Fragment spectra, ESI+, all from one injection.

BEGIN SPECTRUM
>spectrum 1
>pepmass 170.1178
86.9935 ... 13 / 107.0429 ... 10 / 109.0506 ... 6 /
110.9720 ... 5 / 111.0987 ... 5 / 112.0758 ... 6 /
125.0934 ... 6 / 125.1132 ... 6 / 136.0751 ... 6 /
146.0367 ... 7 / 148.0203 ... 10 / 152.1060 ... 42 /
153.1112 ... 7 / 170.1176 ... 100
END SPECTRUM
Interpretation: Best ion formula, uncertain: C9H16NO2+. It comes off at 2.3 min.

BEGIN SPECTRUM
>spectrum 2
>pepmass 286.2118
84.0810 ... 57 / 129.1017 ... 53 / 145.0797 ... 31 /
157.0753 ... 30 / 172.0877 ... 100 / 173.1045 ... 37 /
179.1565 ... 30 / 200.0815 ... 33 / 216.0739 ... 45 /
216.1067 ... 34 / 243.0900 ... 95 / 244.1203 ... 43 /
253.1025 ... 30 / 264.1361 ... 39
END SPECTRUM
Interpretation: Small ions: 129.1017 C6H13N2O+, 84.0810 C5H10N+. It comes off at 2.5 min.

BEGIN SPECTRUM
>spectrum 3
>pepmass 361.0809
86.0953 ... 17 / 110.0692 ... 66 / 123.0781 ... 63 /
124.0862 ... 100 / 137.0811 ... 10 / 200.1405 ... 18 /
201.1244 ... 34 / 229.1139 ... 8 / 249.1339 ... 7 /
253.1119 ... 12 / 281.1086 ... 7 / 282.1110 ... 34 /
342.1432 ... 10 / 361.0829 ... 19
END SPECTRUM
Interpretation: Small ions: 124.0862 C6H10N3+, 86.0953 C5H12N+. It comes off at 2.5 min.

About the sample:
Source: Homo sapiens
Mass spectrometer: maXis
Study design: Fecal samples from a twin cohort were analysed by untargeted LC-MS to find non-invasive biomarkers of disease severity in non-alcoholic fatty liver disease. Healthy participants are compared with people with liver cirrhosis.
Extract: methanol-water (1:1)
Clinical group: healthy
Method: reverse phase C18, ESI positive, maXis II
Material: feces
Data set: twin study
Tags: fecal, NAFLD, twins
